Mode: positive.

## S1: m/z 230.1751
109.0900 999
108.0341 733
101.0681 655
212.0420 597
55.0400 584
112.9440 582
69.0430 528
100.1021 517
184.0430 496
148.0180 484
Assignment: Best ion formula, uncertain: C12H24NO3+. Observed at 1.2 min.

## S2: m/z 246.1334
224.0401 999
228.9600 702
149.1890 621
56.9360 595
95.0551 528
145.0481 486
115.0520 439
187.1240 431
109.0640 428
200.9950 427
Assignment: No confident formula. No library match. Observed at 1.2 min.

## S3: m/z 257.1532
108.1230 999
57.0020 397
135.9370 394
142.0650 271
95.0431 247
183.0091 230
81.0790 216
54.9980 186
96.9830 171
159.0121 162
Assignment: No confident formula. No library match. Observed at 1.3 min.

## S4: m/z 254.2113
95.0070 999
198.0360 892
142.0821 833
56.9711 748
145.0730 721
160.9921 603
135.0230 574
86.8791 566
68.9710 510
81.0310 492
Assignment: Best ion formula, uncertain: C15H28NO2+. Much of the strong signal is not assigned to this ion. Observed at 1.2 min.

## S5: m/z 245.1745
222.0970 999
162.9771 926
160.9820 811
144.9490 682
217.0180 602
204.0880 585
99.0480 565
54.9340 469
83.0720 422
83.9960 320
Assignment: Best ion formula, uncertain: C13H25O4+. Another ion of the same compound would help confirm this. Much of the strong signal is not assigned to this ion. Observed at 1.2 min.

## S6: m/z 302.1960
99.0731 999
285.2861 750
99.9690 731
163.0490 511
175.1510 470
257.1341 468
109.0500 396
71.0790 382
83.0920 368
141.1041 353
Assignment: Best ion formula, uncertain: C15H28NO5+. Much of the strong signal is not assigned to this ion. Observed at 1.2 min.

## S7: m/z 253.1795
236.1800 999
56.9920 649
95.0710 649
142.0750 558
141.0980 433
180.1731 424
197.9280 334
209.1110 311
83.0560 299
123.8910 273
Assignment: No confident formula. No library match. Observed at 1.1 min.

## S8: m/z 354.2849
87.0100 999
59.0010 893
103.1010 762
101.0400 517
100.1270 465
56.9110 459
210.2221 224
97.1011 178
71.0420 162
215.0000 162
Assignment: No confident formula. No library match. Observed at 1.2 min.

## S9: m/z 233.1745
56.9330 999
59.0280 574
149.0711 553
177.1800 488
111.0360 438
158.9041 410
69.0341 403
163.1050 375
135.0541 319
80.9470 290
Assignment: No confident formula. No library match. Observed at 1.1 min.

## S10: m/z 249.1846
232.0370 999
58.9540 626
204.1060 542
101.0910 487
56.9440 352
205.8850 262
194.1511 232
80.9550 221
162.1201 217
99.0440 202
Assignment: No confident formula. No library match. Observed at 1.1 min.

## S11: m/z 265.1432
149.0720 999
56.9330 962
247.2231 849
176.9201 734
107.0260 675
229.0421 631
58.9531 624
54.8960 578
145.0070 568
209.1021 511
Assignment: Best ion formula, uncertain: C15H21O4+. This scan alone may not settle the call. Much of the strong signal is not assigned to this ion. Observed at 1.1 min.

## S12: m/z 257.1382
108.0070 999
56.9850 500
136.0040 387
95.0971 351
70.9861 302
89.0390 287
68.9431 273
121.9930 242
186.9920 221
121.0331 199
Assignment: No confident formula. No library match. Observed at 1.2 min.

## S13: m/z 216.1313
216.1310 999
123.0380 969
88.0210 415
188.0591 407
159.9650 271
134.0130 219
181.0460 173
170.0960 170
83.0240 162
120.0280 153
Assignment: No confident formula. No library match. Observed at 1.3 min.

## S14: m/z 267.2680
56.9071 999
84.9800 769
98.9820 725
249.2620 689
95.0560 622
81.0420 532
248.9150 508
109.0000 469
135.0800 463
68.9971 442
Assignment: No confident formula. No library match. Observed at 1.2 min.

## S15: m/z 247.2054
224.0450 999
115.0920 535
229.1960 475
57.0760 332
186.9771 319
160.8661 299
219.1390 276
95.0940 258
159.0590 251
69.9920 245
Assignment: No confident formula. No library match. Observed at 1.1 min.

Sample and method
Organism: Homo sapiens
Acquired on: Orbitrap Eclipse
Sample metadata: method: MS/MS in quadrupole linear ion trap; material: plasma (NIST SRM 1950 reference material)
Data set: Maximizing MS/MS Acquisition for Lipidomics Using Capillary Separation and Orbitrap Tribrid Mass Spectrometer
Tags: lipidomics, nanoLC, tribrid instrument
Repository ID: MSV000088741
